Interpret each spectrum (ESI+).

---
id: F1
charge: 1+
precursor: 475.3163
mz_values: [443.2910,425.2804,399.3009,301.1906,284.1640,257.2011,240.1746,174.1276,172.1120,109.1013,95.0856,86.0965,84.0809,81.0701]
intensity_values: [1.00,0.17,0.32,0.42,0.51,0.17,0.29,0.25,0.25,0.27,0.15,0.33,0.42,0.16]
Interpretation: C27H43N2O5+; most likely C27H42N2O5 as [M+H]+. No structure assigned. Elutes at 2.9 min.
Annotated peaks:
- 81.0701 C6H9+
- 84.0809 C5H10N+
- 86.0965 C5H12N+
- 95.0856 C7H11+
- 109.1013 C8H13+
- 172.1120 C12H14N+
- 174.1276 C12H16N+
- 240.1746 C17H22N+
- 257.2011 C17H25N2+
- 284.1640 C18H22NO2+
- 301.1906 C18H25N2O2+
- 399.3009 C25H39N2O2+ loss of C2H4O3
- 425.2804 C26H37N2O3+ loss of CH6O2
- 443.2910 C26H39N2O4+ loss of CH4O

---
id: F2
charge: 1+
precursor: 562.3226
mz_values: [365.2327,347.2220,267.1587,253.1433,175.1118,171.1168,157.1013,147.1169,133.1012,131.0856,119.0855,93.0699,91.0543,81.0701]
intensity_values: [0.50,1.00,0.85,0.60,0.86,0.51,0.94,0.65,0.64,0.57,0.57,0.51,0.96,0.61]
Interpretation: C27H48NO11+; most likely C27H44O11 as [M+NH4]+. No structure assigned. Elutes at 3.0 min.
Annotated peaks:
- 81.0701 C6H9+
- 91.0543 C7H7+
- 93.0699 C7H9+
- 119.0855 C9H11+
- 131.0856 C10H11+
- 133.1012 C10H13+
- 147.1169 C11H15+
- 157.1013 C12H13+
- 171.1168 C13H15+
- 175.1118 C12H15O+
- 253.1433 C14H21O4+
- 267.1587 C15H23O4+
- 365.2327 C21H33O5+

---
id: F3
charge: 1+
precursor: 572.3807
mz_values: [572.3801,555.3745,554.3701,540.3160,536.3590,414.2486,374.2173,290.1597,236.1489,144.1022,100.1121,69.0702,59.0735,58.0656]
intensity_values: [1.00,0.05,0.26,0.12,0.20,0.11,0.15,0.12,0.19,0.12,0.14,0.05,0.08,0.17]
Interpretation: Best ion formula, uncertain: C30H54NO9+. Elutes at 2.9 min.
Annotated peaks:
- 58.0656 C3H8N+
- 69.0702 C5H9+
- 100.1121 C6H14N+
- 144.1022 C7H14NO2+
- 236.1489 C10H22NO5+
- 290.1597 C13H24NO6+
- 374.2173 C18H32NO7+
- 414.2486 C21H36NO7+
- 536.3590 C30H50NO7+ loss of 2 H2O
- 554.3701 C30H52NO8+ loss of H2O
- 572.3801 precursor

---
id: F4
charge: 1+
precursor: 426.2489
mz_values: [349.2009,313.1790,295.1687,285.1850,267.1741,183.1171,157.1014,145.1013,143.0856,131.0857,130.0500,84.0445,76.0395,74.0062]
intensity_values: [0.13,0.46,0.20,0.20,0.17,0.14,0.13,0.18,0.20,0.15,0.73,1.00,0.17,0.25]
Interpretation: Best ion formula, uncertain: C22H36NO7+. A better scan would help confirm this. Elutes at 2.8 min.
Annotated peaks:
- 131.0857 C10H11+
- 143.0856 C11H11+
- 145.1013 C11H13+
- 157.1014 C12H13+
- 183.1171 C14H15+
- 267.1741 C19H23O+
- 285.1850 C19H25O2+
- 295.1687 C20H23O2+
- 313.1790 C20H25O3+
- 349.2009 C20H29O5+ loss of C2H7NO2

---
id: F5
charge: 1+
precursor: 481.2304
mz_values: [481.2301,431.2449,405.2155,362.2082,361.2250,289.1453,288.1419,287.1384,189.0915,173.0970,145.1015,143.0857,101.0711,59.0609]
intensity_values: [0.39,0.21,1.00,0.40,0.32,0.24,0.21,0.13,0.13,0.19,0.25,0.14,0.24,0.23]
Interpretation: C25H34N2NaO6+; most likely C25H34N2O6 as [M+Na]+. No structure assigned. Another ion of the same compound would help confirm this. Elutes at 3.1 min.
Annotated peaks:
- 59.0609 C2H7N2+
- 101.0711 C4H9N2O+
- 143.0857 C11H11+
- 145.1015 C11H13+
- 173.0970 C12H13O+
- 189.0915 C12H13O2+
- 287.1384 C16H19N2O3+
- 288.1419 C11H23NNaO6+
- 289.1453 C18H20NNaO+•
- 361.2250 C22H30N2NaO+
- 362.2082 C22H29NNaO2+
- 481.2301 precursor

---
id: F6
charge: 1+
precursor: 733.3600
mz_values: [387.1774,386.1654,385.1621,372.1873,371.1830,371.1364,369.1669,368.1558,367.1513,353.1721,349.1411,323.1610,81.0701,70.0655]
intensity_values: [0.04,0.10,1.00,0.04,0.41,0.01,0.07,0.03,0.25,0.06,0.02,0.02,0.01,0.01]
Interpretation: Tentative formulas, best first: C30H57N2O18+ 0.55. Under C30H57N2O18+: peaks explained: 385.1621 C17H25N2O8+, 371.1830 C17H27N2O7+, 369.1669 C17H25N2O7+, 367.1513 C17H23N2O7+, 353.1721 C17H25N2O6+. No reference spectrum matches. Elutes at 3.0 min.

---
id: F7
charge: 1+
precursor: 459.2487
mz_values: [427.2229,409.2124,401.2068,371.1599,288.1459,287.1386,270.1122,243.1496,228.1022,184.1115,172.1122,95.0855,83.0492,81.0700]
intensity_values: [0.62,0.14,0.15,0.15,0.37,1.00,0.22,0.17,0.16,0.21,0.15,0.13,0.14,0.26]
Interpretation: C25H35N2O6+; most likely C25H34N2O6 as [M+H]+. No structure assigned. Elutes at 3.1 min.
Annotated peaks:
- 81.0700 C6H9+
- 83.0492 C5H7O+
- 95.0855 C7H11+
- 172.1122 C12H14N+
- 184.1115 C13H14N+
- 228.1022 C14H14NO2+
- 243.1496 C15H19N2O+
- 270.1122 C16H16NO3+
- 287.1386 C16H19N2O3+
- 288.1459 C16H20N2O3+•
- 371.1599 C20H23N2O5+ loss of C5H12O
- 401.2068 C22H29N2O5+ loss of C3H6O
- 409.2124 C24H29N2O4+ loss of CH6O2
- 427.2229 C24H31N2O5+ loss of CH4O

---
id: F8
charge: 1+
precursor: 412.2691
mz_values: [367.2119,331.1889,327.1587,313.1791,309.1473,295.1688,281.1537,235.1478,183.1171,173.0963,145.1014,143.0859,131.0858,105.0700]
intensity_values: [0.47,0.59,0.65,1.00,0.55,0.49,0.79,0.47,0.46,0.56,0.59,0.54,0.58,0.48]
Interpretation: Best ion formula, uncertain: C22H38NO6+. Elutes at 2.8 min.
Annotated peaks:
- 105.0700 C8H9+
- 131.0858 C10H11+
- 143.0859 C11H11+
- 145.1014 C11H13+
- 173.0963 C12H13O+
- 183.1171 C14H15+
- 281.1537 C19H21O2+
- 295.1688 C20H23O2+
- 313.1791 C20H25O3+ loss of C2H13NO3
- 331.1889 C20H27O4+ loss of C2H11NO2
- 367.2119 C20H31O6+ loss of C2H7N

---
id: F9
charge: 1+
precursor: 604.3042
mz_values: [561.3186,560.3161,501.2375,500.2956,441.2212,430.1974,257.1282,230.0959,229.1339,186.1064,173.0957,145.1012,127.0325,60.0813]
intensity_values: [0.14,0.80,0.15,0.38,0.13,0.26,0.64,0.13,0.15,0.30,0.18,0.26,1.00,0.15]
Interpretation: Precursor loses CO2 to 560.3161. Fragments with one fitting formula: 145.1012 C11H13+, 60.0813 C3H10N+. Formula: undetermined. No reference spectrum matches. Elutes at 3.0 min.

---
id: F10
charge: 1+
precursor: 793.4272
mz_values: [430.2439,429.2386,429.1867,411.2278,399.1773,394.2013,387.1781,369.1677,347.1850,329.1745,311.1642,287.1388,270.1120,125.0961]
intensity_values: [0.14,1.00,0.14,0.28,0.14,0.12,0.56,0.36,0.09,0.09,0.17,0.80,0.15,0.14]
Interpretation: Formula: undetermined. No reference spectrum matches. Elutes at 3.1 min.

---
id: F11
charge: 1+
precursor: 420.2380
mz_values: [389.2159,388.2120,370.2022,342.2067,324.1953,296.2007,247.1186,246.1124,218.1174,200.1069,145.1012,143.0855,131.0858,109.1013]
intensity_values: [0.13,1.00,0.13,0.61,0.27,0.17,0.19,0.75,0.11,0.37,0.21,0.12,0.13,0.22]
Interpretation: Best ion formula, uncertain: C23H34NO6+. Elutes at 3.1 min.
Annotated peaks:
- 109.1013 C8H13+
- 131.0858 C10H11+
- 143.0855 C11H11+
- 145.1012 C11H13+
- 200.1069 C13H14NO+
- 218.1174 C13H16NO2+
- 246.1124 C14H16NO3+
- 296.2007 C20H26NO+
- 324.1953 C21H26NO2+ loss of C2H8O4
- 342.2067 C21H28NO3+ loss of C2H6O3
- 370.2022 C22H28NO4+ loss of CH6O2
- 388.2120 C22H30NO5+ loss of CH4O

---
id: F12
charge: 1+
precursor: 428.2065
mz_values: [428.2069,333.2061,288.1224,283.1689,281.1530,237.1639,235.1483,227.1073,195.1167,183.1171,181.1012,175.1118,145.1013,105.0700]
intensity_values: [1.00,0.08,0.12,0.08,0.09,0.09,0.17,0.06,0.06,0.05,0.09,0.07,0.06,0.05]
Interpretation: Best ion formula, uncertain: C24H30NO6+. Elutes at 2.9 min.
Annotated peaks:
- 105.0700 C8H9+
- 145.1013 C11H13+
- 175.1118 C12H15O+
- 181.1012 C14H13+
- 183.1171 C14H15+
- 195.1167 C15H15+
- 227.1073 C15H15O2+
- 235.1483 C18H19+
- 237.1639 C18H21+
- 281.1530 C19H21O2+
- 283.1689 C19H23O2+
- 288.1224 C16H18NO4+
- 428.2069 precursor

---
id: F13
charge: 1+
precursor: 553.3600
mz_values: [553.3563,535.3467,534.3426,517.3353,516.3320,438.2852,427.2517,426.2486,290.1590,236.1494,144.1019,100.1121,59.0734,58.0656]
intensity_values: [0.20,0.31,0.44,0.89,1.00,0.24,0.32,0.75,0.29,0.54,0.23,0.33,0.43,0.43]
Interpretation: Fragments with one fitting formula: 100.1121 C6H14N+, 58.0656 C3H8N+. Formula: undetermined. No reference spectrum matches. Elutes at 2.9 min.

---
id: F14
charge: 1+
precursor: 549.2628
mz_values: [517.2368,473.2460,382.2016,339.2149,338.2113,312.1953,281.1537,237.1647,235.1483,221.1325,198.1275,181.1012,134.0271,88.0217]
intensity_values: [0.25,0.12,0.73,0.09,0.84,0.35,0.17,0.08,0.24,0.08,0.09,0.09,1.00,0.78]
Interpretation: Precursor loses CH4O to 517.2368. Tentative formulas, best first: C28H41N2O7S+ 0.22. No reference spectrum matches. Elutes at 2.9 min.

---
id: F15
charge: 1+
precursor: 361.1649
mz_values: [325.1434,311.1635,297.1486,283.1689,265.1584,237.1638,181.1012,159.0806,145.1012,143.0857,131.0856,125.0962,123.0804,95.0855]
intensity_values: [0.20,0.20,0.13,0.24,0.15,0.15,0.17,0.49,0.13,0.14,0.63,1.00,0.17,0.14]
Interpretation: C20H25O6+; most likely C20H24O6 as [M+H]+. No structure assigned. Elutes at 3.1 min.
Annotated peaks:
- 95.0855 C7H11+
- 123.0804 C8H11O+
- 125.0962 C8H13O+
- 131.0856 C10H11+
- 143.0857 C11H11+
- 145.1012 C11H13+
- 159.0806 C11H11O+
- 181.1012 C14H13+
- 237.1638 C18H21+
- 265.1584 C19H21O+ loss of CH4O5
- 283.1689 C19H23O2+ loss of CH2O4
- 297.1486 C19H21O3+ loss of CH2O2 + H2O
- 325.1434 C20H21O4+ loss of 2 H2O
Candidates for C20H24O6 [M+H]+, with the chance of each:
- Triptolide, CC(C)C12OC1C1OC13C1(C)CCC4=C(COC4=O)C1CC1OC13C2O, p=0.17
- other, p=0.83

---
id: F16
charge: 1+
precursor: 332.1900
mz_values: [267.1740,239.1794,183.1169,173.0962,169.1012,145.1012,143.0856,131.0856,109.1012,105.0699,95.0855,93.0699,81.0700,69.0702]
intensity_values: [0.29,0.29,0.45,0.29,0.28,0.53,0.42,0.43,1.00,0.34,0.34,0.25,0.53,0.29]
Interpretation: Best ion formula, uncertain: C16H30NO4S+. A better scan would help confirm this. Elutes at 3.2 min.
Annotated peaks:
- 69.0702 C5H9+
- 81.0700 C6H9+
- 93.0699 C7H9+
- 95.0855 C7H11+
- 105.0699 C8H9+
- 109.1012 C8H13+
- 131.0856 C10H11+
- 143.0856 C11H11+
- 145.1012 C11H13+
- 169.1012 C13H13+
- 173.0962 C12H13O+
- 183.1169 C14H15+

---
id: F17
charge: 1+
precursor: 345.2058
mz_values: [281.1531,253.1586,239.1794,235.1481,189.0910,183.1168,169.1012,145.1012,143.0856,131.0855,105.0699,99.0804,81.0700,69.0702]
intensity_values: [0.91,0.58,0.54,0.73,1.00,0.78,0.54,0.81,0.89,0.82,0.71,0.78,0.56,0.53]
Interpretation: C21H29O4+; most likely C21H28O4 as [M+H]+. No structure assigned. Elutes at 2.8 min.
Annotated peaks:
- 69.0702 C5H9+
- 81.0700 C6H9+
- 99.0804 C6H11O+
- 105.0699 C8H9+
- 131.0855 C10H11+
- 143.0856 C11H11+
- 145.1012 C11H13+
- 169.1012 C13H13+
- 183.1168 C14H15+
- 189.0910 C12H13O2+
- 235.1481 C18H19+
- 239.1794 C18H23+
- 253.1586 C18H21O+ loss of C3H8O3
- 281.1531 C19H21O2+ loss of C2H8O2
Candidates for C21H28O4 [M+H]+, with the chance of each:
- CC(=O)OC1CCC2(C)C(=CC(=O)C3C4CCC(=O)C4(C)CCC32)C1, p=0.20
- CC(=O)OC1CCC2(C)C(=CC(=O)C3C4CC(=O)CC4(C)CCC32)C1, p=0.05
- CC(=O)OC1CCC2(C)C(=CCC3C4CCC(=O)C4(C)CC(=O)C32)C1, p=0.04
- other, p=0.71

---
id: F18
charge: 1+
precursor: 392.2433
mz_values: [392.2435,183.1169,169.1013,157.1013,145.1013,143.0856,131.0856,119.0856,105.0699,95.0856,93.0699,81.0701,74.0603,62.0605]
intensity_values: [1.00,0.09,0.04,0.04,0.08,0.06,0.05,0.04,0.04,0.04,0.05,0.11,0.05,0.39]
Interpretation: C22H34NO5+; most likely C22H33NO5 as [M+H]+. No structure assigned. Elutes at 2.8 min.
Annotated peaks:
- 62.0605 C2H8NO+
- 74.0603 C3H8NO+
- 81.0701 C6H9+
- 93.0699 C7H9+
- 95.0856 C7H11+
- 105.0699 C8H9+
- 119.0856 C9H11+
- 131.0856 C10H11+
- 143.0856 C11H11+
- 145.1013 C11H13+
- 157.1013 C12H13+
- 169.1013 C13H13+
- 183.1169 C14H15+
- 392.2435 precursor

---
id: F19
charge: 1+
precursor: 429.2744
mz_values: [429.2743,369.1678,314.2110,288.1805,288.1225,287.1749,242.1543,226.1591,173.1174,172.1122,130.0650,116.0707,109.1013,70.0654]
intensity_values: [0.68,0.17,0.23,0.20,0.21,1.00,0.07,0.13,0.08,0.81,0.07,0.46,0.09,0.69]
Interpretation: Best ion formula, uncertain: C25H37N2O4+. Elutes at 3.0 min.
Annotated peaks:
- 70.0654 C4H8N+
- 109.1013 C8H13+
- 116.0707 C5H10NO2+
- 130.0650 C9H8N+
- 172.1122 C12H14N+
- 226.1591 C16H20N+
- 242.1543 C16H20NO+
- 287.1749 C17H23N2O2+
- 288.1225 C16H18NO4+
- 314.2110 C20H28NO2+
- 429.2743 precursor

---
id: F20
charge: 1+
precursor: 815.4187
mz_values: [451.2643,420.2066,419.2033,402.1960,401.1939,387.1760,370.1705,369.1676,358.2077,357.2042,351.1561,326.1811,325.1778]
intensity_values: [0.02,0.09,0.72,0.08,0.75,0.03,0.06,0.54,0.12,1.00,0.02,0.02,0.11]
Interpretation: Best ion formula, uncertain: C42H64NaO14+. Elutes at 3.2 min.
Annotated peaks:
- 325.1778 C19H26NaO3+
- 419.2033 C21H32NaO7+

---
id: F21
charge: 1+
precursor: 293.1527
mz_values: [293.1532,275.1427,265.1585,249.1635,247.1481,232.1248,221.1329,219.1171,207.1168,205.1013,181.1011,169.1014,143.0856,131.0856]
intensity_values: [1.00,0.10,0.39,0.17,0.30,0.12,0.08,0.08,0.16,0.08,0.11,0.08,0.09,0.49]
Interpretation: Best ion formula, uncertain: C20H21O2+. Elutes at 3.1 min.
Annotated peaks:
- 131.0856 C10H11+
- 143.0856 C11H11+
- 169.1014 C13H13+
- 181.1011 C14H13+
- 205.1013 C16H13+ loss of C4H8O2
- 207.1168 C16H15+ loss of C4H6O2
- 219.1171 C17H15+ loss of C3H6O2
- 221.1329 C17H17+ loss of C3H4O2
- 232.1248 C18H16+•
- 247.1481 C19H19+ loss of CH2O2
- 249.1635 C19H21+ loss of CO2
- 265.1585 C19H21O+ loss of CO
- 275.1427 C20H19O+ loss of H2O
- 293.1532 precursor

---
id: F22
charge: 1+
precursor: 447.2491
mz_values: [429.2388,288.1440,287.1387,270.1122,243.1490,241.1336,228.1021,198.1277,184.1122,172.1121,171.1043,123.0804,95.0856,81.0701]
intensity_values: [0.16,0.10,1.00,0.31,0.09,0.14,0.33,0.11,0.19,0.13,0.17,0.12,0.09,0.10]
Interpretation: C24H35N2O6+; most likely C24H34N2O6 as [M+H]+. No structure assigned. Elutes at 2.8 min.
Annotated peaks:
- 81.0701 C6H9+
- 95.0856 C7H11+
- 123.0804 C8H11O+
- 171.1043 C12H13N+•
- 172.1121 C12H14N+
- 184.1122 C13H14N+
- 198.1277 C14H16N+
- 228.1021 C14H14NO2+
- 241.1336 C15H17N2O+
- 243.1490 C15H19N2O+
- 270.1122 C16H16NO3+
- 287.1387 C16H19N2O3+
- 429.2388 C24H33N2O5+ loss of H2O

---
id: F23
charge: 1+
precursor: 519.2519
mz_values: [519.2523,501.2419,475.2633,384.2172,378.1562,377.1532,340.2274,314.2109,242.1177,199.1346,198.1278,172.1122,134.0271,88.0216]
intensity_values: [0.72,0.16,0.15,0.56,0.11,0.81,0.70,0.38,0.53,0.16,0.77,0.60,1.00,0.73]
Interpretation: C27H39N2O6S+; most likely C27H38N2O6S as [M+H]+. No structure assigned. Elutes at 2.9 min.
Annotated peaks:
- 88.0216 C3H6NS+
- 134.0271 C4H8NO2S+
- 172.1122 C12H14N+
- 198.1278 C14H16N+
- 199.1346 C14H17N+•
- 242.1177 C15H16NO2+
- 314.2109 C20H28NO2+
- 340.2274 C22H30NO2+
- 377.1532 C19H25N2O4S+
- 384.2172 C23H30NO4+
- 475.2633 C26H39N2O4S+ loss of CO2
- 501.2419 C27H37N2O5S+ loss of H2O
- 519.2523 precursor

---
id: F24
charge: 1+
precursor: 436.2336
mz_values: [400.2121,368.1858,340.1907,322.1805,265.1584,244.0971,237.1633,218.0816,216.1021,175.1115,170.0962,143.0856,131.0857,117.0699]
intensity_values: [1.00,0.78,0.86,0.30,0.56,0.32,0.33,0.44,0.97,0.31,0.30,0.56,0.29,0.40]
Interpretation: Best ion formula, uncertain: C23H34NO7+. Elutes at 3.0 min.
Annotated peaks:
- 117.0699 C9H9+
- 131.0857 C10H11+
- 143.0856 C11H11+
- 170.0962 C12H12N+
- 175.1115 C12H15O+
- 216.1021 C13H14NO2+
- 218.0816 C12H12NO3+
- 237.1633 C18H21+
- 244.0971 C14H14NO3+
- 322.1805 C21H24NO2+
- 340.1907 C21H26NO3+ loss of C2H8O4
- 368.1858 C22H26NO4+ loss of CH8O3
- 400.2121 C23H30NO5+ loss of 2 H2O

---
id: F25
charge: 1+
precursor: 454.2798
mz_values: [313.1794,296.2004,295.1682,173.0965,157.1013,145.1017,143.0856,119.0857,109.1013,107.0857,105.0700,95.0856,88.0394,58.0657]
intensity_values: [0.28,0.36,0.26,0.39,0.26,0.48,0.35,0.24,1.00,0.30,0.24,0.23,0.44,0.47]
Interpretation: Fragments with one fitting formula: 157.1013 C12H13+, 145.1017 C11H13+, 143.0856 C11H11+, 119.0857 C9H11+, 109.1013 C8H13+, 107.0857 C8H11+, 105.0700 C8H9+, 95.0856 C7H11+, 88.0394 C3H6NO2+, 58.0657 C3H8N+. Formula: undetermined. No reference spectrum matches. Elutes at 2.9 min.

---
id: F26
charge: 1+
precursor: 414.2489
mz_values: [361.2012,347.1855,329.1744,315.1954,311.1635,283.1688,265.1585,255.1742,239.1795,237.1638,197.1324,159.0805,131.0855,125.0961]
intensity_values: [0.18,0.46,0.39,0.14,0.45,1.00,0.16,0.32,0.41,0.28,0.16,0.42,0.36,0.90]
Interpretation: Tentative formulas, best first: C21H36NO7+ 0.75. Under C21H36NO7+: main product ions: 361.2012 C21H29O5+, 347.1855 C20H27O5+, 329.1744 C20H25O4+, 315.1954 C20H27O3+, 311.1635 C20H23O3+, 283.1688 C19H23O2+, 265.1585 C19H21O+, 255.1742 C18H23O+, 239.1795 C18H23+, 237.1638 C18H21+, 197.1324 C15H17+, 159.0805 C11H11O+, 131.0855 C10H11+, 125.0961 C8H13O+. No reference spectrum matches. Elutes at 3.2 min.

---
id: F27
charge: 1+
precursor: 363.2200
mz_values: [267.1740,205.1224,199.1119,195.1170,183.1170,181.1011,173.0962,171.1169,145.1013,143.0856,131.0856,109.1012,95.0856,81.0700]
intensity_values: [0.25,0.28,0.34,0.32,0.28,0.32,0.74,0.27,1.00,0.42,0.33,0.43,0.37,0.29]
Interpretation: Probably not a sample metabolite as such: calcium adduct ion, CaC18H33N3O2+. Elutes at 2.9 min.

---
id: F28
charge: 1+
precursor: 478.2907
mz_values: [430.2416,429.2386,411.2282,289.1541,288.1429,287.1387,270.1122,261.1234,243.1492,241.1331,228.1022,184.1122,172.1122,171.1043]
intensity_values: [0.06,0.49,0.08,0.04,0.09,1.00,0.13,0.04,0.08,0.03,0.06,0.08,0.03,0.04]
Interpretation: Best ion formula, uncertain: C25H40N3O6+. Elutes at 3.1 min.
Annotated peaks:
- 184.1122 C13H14N+
- 228.1022 C14H14NO2+
- 243.1492 C15H19N2O+
- 287.1387 C16H19N2O3+
- 411.2282 C24H31N2O4+ loss of CH9NO2
- 429.2386 C24H33N2O5+ loss of CH7NO

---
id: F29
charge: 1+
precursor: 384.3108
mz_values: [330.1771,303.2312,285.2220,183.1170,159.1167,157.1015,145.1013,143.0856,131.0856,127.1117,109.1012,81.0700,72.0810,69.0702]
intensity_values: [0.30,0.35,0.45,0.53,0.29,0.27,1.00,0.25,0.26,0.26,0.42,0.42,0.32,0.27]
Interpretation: Best ion formula, uncertain: C22H42NO4+. Elutes at 3.1 min.
Annotated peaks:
- 69.0702 C5H9+
- 72.0810 C4H10N+
- 81.0700 C6H9+
- 109.1012 C8H13+
- 127.1117 C8H15O+
- 131.0856 C10H11+
- 143.0856 C11H11+
- 145.1013 C11H13+
- 157.1015 C12H13+
- 159.1167 C12H15+
- 183.1170 C14H15+
- 285.2220 C20H29O+ loss of C2H13NO3
- 303.2312 C20H31O2+ loss of C2H11NO2

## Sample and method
Source given for the study: environmental samples
Mass spectrometer: Q Exactive
Preparation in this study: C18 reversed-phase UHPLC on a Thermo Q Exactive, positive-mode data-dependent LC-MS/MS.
Study design: Untargeted LC-MS/MS metabolomics of environmental samples from the Earth Microbiome Project 500 (EMP500) sample set. The runs are samples spread over plates, plus blanks, washes and standard mixes.
This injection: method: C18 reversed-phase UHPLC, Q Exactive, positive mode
Data set: EMP 500 Metabolomics
Accession: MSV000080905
